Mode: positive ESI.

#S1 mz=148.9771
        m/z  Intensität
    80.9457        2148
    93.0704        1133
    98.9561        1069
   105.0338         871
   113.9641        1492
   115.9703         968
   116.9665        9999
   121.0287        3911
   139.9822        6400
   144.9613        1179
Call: Likely inorganic or metal-containing ion. (p = 0.80). RT 146 s.

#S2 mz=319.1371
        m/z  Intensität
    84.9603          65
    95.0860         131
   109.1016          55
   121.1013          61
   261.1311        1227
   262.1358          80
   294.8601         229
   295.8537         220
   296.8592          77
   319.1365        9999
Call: Low-mass fragments fit 121.1013 C9H13+, 95.0860 C7H11+. Tentative formulas, best first: C18H23O3S+ 0.16; C12H24NaO8+ 0.13. RT 149 s.

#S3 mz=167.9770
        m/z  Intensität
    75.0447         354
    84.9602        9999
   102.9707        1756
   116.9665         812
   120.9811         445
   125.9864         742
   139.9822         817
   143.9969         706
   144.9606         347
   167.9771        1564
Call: Likely inorganic or metal-containing ion. (p = 0.80). RT 151 s.

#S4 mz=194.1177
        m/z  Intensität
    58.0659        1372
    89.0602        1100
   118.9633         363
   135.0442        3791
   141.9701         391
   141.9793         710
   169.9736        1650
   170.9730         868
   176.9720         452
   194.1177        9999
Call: Mass differences fit C3H9N to 135.0442. Fragments: 135.0442 C8H7O2+, 58.0659 C3H8N+. Ion C11H16NO2+, likely [M+H]+ of C11H15NO2; structure open. (p = 0.79). RT 159 s.

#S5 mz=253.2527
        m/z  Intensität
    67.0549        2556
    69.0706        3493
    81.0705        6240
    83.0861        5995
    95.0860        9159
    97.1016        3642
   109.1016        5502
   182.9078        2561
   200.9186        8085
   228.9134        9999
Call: Peaks explained: 95.0860 C7H11+, 83.0861 C6H11+, 81.0705 C6H9+. Ion C17H33O+, likely [M+H]+ of C17H32O; structure open. (p = 0.79). RT 160 s.

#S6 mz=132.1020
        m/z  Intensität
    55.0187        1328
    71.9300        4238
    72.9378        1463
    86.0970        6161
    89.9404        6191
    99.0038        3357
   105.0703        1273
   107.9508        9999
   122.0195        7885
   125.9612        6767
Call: Mass differences fit CH2O2 to 86.0970. Fragments: 86.0970 C5H12N+, 55.0187 C3H3O+. The ion is C6H14NO2+. Much of the strong signal is not assigned to this ion. RT 161 s.

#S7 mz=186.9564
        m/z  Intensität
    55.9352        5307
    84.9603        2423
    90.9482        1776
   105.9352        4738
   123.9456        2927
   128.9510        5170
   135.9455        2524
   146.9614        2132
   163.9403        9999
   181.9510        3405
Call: Likely inorganic or metal-containing ion. (p = 0.80). RT 165 s.

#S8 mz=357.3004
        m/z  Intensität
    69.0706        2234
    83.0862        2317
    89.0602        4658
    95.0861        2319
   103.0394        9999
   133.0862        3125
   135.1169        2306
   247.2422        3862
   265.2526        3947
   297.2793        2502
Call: Mass differences fit C2H4O2 to 297.2793. Peaks explained: 265.2526 C18H33O+, 247.2422 C18H31+, 103.0394 C4H7O3+. A weak lead: MG 18:1, C21H40O4, [M+H]+. (p = 0.56). RT 165 s.

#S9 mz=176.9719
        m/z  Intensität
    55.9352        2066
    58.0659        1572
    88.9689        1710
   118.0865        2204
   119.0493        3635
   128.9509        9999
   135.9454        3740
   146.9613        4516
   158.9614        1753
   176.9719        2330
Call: Likely inorganic or metal-containing ion. (p = 0.80). RT 168 s.

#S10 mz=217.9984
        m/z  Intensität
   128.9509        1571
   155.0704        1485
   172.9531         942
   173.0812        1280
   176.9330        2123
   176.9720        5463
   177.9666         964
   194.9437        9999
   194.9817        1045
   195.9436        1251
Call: Likely inorganic or metal-containing ion. (p = 0.80). RT 173 s.

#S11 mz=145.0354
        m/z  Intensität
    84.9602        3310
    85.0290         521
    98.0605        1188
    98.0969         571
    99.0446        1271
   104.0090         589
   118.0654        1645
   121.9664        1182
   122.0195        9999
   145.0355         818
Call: Not annotated. RT 175 s.

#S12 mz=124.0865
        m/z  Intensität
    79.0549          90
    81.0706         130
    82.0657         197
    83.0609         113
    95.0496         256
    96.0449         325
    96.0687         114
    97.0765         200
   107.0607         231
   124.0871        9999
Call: Mass differences fit NH3 to 107.0607, HCN to 97.0765. The ion is C6H10N3+. (p = 0.95). RT 181 s.

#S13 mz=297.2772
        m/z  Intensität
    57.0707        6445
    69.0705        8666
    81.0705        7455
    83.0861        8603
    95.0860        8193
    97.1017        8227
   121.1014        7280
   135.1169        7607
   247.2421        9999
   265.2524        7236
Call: Mass differences fit CH4O to 265.2524. A weak lead: FA 18:1 methyl ester, C19H36O2, [M+H]+. (p = 0.65). RT 187 s.

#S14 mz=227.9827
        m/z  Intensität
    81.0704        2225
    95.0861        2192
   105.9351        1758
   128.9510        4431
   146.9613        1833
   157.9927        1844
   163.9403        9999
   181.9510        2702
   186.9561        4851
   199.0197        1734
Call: No annotation. RT 188 s.

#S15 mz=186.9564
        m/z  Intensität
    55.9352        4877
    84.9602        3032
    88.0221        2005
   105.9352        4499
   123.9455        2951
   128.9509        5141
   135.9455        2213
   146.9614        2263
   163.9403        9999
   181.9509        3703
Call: Likely inorganic or metal-containing ion. (p = 0.80). RT 191 s.

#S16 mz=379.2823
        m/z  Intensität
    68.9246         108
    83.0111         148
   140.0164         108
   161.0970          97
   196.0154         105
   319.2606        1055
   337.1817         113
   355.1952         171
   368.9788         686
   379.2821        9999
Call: Mass differences fit C2H4O2 to 319.2606. Ion C21H40NaO4+, likely [M+Na]+ of C21H40O4; structure open. This scan alone may not settle the call. (p = 0.73). RT 194 s.

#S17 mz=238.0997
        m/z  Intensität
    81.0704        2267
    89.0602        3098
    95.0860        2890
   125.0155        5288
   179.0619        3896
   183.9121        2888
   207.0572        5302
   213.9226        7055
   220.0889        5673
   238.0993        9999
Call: Mass differences fit H2O to 220.0889, CH5N to 207.0572. The ion is C13H17ClNO+. Class: Benzene and substituted derivatives. (p = 1.00). RT 195 s.

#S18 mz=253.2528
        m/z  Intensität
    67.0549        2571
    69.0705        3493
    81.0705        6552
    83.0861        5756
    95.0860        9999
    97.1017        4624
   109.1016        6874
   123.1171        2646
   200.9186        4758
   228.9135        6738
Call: Peaks explained: 109.1016 C8H13+, 95.0860 C7H11+. Ion C17H33O+, likely [M+H]+ of C17H32O; structure open. (p = 0.79). RT 202 s.

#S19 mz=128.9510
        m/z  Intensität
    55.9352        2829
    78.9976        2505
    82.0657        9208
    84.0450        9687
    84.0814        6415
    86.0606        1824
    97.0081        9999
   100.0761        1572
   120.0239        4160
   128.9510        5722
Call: No annotation. RT 203 s.

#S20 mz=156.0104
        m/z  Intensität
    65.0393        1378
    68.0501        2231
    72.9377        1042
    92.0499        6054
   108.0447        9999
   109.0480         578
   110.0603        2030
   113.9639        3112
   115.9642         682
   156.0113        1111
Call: Mass differences fit C3H6 to 113.9639. Ion C6H6NO2S+, likely [M+H]+ of C6H5NO2S; structure open. (p = 0.84). RT 206 s.

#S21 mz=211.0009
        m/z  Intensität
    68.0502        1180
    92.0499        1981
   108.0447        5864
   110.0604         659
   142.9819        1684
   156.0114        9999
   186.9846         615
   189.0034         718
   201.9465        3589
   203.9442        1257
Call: Unassigned. RT 208 s.

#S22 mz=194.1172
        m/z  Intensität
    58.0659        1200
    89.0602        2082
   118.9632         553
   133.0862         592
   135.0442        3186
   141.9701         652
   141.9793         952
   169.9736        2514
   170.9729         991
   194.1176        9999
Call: Mass differences fit C3H9N to 135.0442. Fragment formulas: 135.0442 C8H7O2+, 58.0659 C3H8N+. Ion C11H16NO2+, likely [M+H]+ of C11H15NO2; structure open. (p = 0.80). RT 209 s.
Possible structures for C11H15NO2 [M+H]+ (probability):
  1,3-Benzodioxolylbutanamine, CCC(N)Cc1ccc2c(c1)OCO2 (0.10)
  CNC(C)Cc1cccc(C(=O)O)c1 (in silico) (0.05)
  something else (0.85)

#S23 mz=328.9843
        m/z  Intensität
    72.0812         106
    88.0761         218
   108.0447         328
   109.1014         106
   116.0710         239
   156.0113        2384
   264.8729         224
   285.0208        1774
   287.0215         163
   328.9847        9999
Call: Low-mass fragments fit 116.0710 C5H10NO2+, 88.0761 C4H10NO+. RT 210 s.

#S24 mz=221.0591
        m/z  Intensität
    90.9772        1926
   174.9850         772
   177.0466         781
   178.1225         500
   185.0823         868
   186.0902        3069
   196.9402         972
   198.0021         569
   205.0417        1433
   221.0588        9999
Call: Mass differences fit HCl to 185.0823. The ion is C10H10ClN4+. This scan alone may not settle the call. RT 219 s.

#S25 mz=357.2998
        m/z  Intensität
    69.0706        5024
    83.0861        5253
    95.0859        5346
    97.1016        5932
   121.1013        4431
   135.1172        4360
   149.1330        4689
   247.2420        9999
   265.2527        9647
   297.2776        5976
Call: Low-mass fragments fit 149.1330 C11H17+, 97.1016 C7H13+, 95.0859 C7H11+, 83.0861 C6H11+, 69.0706 C5H9+. RT 220 s.

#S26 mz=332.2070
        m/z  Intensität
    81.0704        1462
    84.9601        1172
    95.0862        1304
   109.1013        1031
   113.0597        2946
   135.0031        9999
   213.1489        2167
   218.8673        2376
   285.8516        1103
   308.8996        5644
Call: Low-mass fragments fit 109.1013 C8H13+, 95.0862 C7H11+, 81.0704 C6H9+. RT 222 s.

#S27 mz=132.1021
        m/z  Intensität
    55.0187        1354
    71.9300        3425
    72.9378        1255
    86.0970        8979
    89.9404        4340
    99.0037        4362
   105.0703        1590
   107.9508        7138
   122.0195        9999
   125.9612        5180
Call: Mass differences fit CH2O2 to 86.0970. Assigned ions: 86.0970 C5H12N+, 55.0187 C3H3O+. The ion is C6H14NO2+. Much of the strong signal is not assigned to this ion. RT 223 s.

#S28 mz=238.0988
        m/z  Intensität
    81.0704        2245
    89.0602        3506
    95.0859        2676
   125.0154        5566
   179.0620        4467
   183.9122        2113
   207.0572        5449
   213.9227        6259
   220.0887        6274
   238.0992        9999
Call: Mass differences fit H2O to 220.0887, CH5N to 207.0572. [M+H]+ of C13H16ClNO; best candidate, uncertain: Ketamine, CNC1(c2ccccc2Cl)CCCCC1=O. Class: Benzene and substituted derivatives. (p = 0.57). RT 226 s.
Possible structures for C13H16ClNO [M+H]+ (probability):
  Ketamine, CNC1(c2ccccc2Cl)CCCCC1=O (0.57)
  1-(2-chlorophenyl)-2-methyliminocyclohexan-1-ol, CN=C1CCCCC1(O)c1ccccc1Cl (0.08)
  something else (0.35)

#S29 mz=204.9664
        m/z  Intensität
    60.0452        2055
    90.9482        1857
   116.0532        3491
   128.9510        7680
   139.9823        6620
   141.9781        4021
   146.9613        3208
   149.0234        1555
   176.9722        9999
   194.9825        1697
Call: Likely inorganic or metal-containing ion. (p = 0.80). RT 230 s.

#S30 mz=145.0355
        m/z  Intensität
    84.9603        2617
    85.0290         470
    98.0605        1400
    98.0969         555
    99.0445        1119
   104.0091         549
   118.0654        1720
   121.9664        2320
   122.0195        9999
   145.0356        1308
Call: Low-mass fragments fit 99.0445 C5H7O2+. RT 236 s.

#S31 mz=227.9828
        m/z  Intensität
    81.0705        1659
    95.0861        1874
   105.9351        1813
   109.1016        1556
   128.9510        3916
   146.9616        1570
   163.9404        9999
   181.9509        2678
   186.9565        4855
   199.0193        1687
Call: No annotation. RT 241 s.

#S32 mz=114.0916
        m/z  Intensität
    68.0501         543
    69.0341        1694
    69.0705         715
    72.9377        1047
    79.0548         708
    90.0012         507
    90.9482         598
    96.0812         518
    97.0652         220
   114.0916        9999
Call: Mass differences fit H2O + NH3 to 79.0548, CH3NO to 69.0705, C2H7N to 69.0341, C2H6O to 68.0501. Assigned ions: 97.0652 C6H9O+, 96.0812 C6H10N+, 79.0548 C6H7+, 69.0705 C5H9+, 69.0341 C4H5O+, 68.0501 C4H6N+. Ion C6H12NO+, likely [M+H]+ of C6H11NO; structure open. (p = 0.72). RT 248 s.
Possible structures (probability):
  Caprolactam, OC1=NCCCCC1 as [M+H]+ (0.39)
  Aminocaproic acid, NCCCCCC(=O)O as [M+H-H2O]+ (0.15)
  something else (0.46)

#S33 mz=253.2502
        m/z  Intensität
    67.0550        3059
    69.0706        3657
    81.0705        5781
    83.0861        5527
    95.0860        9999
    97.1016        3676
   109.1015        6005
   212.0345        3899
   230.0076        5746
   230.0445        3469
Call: No confident match or formula. RT 254 s.

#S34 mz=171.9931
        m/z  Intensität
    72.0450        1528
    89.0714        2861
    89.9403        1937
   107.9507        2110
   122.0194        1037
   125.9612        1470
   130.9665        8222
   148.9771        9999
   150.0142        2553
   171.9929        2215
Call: Likely inorganic or metal-containing ion. (p = 0.80). RT 256 s.

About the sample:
MS platform: Q Exactive
Preparation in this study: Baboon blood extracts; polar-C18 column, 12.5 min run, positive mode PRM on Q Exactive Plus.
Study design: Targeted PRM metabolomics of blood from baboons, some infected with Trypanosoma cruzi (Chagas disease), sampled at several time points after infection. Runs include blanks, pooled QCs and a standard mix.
Run type: standard
Method: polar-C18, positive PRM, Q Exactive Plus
Data set: Massive UTEP BB Pos PRM 04192019
MassIVE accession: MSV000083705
